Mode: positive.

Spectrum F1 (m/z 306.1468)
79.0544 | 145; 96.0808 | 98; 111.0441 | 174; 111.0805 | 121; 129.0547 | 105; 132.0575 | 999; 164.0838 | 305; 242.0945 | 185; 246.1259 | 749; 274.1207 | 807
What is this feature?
Best ion formula, uncertain: C14H25ClNO4+. Confidence 0.63. Observed at 7.1 min.
Annotated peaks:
  274.1207: C13H21ClNO3+ loss of CH4O
  246.1259: C12H21ClNO2+ loss of C2H4O2
  242.0945: C12H17ClNO2+ loss of C2H8O2
  164.0838: C7H15ClNO+
  132.0575: C6H11ClN+
  129.0547: C6H9O3+
  111.0805: C7H11O+
  111.0441: C6H7O2+
  96.0808: C6H10N+
  79.0544: C6H7+
Structure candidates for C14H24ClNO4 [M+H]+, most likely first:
  8-[(4-chloro-2-hydroxycyclohexyl)amino]-8-oxooctanoic acid, O=C(O)CCCCCCC(=O)NC1CCC(Cl)CC1O: 0.13
  other: 0.87

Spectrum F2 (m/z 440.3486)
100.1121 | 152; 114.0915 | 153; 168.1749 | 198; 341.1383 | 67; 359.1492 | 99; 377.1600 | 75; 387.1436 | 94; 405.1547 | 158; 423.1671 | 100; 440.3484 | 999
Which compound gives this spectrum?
Low-mass fragments fit 168.1749 C11H22N+, 114.0915 C6H12NO+, 100.1121 C6H14N+. Observed at 5.2 min.

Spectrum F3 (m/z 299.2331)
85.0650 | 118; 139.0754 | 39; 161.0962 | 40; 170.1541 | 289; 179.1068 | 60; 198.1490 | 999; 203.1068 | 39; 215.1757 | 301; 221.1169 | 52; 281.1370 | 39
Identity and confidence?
Ion C16H31N2O3+, likely [M+H]+ of C16H30N2O3; structure open. Confidence 0.89. Observed at 6.5 min.
Annotated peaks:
  215.1757: C11H23N2O2+ loss of C5H8O
  198.1490: C11H20NO2+
  170.1541: C10H20NO+
  161.0962: C11H13O+
  85.0650: C5H9O+

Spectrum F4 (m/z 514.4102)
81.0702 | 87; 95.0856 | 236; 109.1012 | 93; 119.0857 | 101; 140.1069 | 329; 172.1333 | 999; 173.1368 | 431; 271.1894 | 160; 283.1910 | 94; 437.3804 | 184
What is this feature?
Composition C29H56NO6+; not identified further. This scan alone may not settle the call. Confidence 0.96. Observed at 11.9 min.
Annotated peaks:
  283.1910: C16H27O4+
  172.1333: C9H18NO2+
  119.0857: C9H11+
  109.1012: C8H13+
  95.0856: C7H11+
  81.0702: C6H9+

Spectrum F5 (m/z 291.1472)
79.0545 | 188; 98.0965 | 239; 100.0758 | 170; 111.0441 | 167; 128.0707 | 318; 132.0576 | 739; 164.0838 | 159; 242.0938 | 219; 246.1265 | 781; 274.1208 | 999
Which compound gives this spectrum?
Ion C17H20N2NaO+, likely [M+Na]+ of C17H20N2O; structure open. This ion alone may not settle the call. Confidence 0.78. Observed at 5.1 min.
Annotated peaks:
  274.1208: C17H17NNaO+ loss of NH3
  132.0576: C9H8O+•
  100.0758: C5H10NO+
  98.0965: C6H12N+
  79.0545: C6H7+

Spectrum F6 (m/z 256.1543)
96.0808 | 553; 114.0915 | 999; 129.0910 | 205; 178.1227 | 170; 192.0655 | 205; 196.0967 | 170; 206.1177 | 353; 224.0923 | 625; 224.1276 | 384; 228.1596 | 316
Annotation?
Best ion formula, uncertain: C13H22NO4+. Confidence 0.78. Observed at 4.8 min.
Annotated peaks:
  228.1596: C12H22NO3+ loss of CO
  224.1276: C12H18NO3+ loss of CH4O
  206.1177: C12H16NO2+ loss of CH6O2
  196.0967: C10H14NO3+ loss of C3H8O
  178.1227: C11H16NO+ loss of C2H6O3
  129.0910: C7H13O2+
  114.0915: C6H12NO+
  96.0808: C6H10N+

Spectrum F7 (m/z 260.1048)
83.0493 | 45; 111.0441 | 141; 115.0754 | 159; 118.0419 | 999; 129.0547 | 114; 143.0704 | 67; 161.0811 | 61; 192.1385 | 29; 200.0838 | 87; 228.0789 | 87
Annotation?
Low-mass fragments fit 143.0704 C7H11O3+, 129.0547 C6H9O3+, 115.0754 C6H11O2+, 111.0441 C6H7O2+. Candidate ion formulas, none certain: C11H19NO4P+, score 0.46; C12H19ClNO3+, score 0.09. Observed at 7.9 min.

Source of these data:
Source given for the study: environmental samples
Mass spectrometer: Q Exactive
Study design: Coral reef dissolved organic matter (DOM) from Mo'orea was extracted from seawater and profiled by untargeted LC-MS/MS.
Material: seawater DOM (PPL extract)
Setting: coral reef, Mo'orea
Method: Q Exactive LC-MS/MS, PPL extract
Study: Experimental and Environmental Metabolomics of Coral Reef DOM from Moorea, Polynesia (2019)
